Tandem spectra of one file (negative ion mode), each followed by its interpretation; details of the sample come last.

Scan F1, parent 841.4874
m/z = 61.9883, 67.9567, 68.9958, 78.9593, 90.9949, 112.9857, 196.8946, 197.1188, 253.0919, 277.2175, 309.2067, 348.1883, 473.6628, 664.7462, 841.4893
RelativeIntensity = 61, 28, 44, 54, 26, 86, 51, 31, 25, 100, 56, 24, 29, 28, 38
Ion formula probably C44H74O13P-. Collision energy 27.5.

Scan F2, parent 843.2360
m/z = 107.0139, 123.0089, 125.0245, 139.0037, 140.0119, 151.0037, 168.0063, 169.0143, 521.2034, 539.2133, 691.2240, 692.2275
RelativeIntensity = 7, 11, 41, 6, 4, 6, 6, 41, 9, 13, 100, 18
ion = -, -, C6H5O3-, -, -, -, -, C7H5O5-, C26H33O11-, C26H35O12-, C33H39O16-, -
C40H43O20-; most likely C40H44O20 as [M-H]-. No structure assigned. Collision energy 27.5.

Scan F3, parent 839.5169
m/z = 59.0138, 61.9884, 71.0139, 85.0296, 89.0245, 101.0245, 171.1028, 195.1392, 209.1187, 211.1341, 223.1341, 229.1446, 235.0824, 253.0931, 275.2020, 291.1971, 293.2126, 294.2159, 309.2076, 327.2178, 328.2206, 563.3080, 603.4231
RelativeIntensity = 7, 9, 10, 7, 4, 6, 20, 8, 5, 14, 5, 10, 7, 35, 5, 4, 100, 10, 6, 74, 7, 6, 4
By mass alone: 171.1028 C9H15O3-, 101.0245 C4H5O3-, 85.0296 C4H5O2-, 71.0139 C3H3O2-, 59.0138 C2H3O2-. No formula scored well. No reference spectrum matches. Collision energy 27.5.

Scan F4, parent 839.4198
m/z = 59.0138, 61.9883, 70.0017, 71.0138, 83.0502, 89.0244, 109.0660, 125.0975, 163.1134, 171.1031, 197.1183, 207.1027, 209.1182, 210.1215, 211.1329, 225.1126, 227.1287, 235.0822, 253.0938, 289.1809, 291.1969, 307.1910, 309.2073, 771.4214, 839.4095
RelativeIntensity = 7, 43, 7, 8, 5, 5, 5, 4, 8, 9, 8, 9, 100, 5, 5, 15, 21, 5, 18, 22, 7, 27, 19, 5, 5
By mass alone: 171.1031 C9H15O3-, 163.1134 C11H15O-, 71.0138 C3H3O2-, 59.0138 C2H3O2-. No formula scored well. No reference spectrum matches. Collision energy 27.5.

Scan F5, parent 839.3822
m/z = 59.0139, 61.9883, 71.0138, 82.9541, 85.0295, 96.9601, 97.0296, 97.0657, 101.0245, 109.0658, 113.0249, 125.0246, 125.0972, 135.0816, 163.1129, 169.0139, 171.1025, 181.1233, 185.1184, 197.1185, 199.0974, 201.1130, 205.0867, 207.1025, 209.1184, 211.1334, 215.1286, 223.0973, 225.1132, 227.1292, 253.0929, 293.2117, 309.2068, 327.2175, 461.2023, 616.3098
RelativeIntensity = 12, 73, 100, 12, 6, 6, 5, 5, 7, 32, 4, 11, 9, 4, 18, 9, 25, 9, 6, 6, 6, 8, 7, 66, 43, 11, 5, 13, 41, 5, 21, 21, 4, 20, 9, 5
By mass alone: 171.1025 C9H15O3-, 163.1129 C11H15O-, 125.0972 C8H13O-, 125.0246 C6H5O3-, 109.0658 C7H9O-, 101.0245 C4H5O3-, 97.0296 C5H5O2-, 85.0295 C4H5O2-, 71.0138 C3H3O2-, 59.0139 C2H3O2-. No formula scored well. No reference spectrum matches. Collision energy 27.5.

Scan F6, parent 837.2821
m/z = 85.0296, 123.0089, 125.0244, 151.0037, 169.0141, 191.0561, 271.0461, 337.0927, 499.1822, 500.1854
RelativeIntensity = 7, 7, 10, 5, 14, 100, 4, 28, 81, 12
By mass alone: 125.0244 C6H5O3-, 85.0296 C4H5O2-. No formula scored well. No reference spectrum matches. Collision energy 27.5.

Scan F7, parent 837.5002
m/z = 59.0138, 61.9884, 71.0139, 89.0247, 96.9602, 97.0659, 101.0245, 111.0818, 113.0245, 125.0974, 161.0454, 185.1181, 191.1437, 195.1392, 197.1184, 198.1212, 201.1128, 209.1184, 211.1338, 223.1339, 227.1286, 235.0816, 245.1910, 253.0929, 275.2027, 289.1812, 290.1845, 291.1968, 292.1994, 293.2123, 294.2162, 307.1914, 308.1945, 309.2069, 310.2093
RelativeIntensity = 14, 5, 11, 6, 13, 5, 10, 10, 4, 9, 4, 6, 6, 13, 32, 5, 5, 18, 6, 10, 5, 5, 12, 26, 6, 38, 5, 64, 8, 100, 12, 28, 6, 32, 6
By mass alone: 125.0974 C8H13O-, 111.0818 C7H11O-, 101.0245 C4H5O3-, 89.0247 C3H5O3-, 71.0139 C3H3O2-, 59.0138 C2H3O2-. No formula scored well. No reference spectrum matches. Collision energy 27.5.

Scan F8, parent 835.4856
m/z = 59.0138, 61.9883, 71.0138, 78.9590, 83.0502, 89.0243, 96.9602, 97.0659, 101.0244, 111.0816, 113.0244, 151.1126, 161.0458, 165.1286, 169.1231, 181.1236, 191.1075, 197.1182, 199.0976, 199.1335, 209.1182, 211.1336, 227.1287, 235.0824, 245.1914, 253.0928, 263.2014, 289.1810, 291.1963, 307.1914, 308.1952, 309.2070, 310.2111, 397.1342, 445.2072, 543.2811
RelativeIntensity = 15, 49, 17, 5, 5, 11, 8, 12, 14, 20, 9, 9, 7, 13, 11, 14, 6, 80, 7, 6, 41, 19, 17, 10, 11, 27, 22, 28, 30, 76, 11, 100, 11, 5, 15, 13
By mass alone: 165.1286 C11H17O-, 161.0458 C6H9O5-, 151.1126 C10H15O-, 113.0244 C5H5O3-, 111.0816 C7H11O-, 101.0244 C4H5O3-, 97.0659 C6H9O-, 89.0243 C3H5O3-, 83.0502 C5H7O-, 71.0138 C3H3O2-, 59.0138 C2H3O2-. No formula scored well. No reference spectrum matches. Collision energy 27.5.

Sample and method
Species named by the depositors: Toxicodendron succedaneum
MS platform: Q Exactive
Title: Reference metabolome of Toxicodendron succedaneum, several tissues, redundant spectra removed
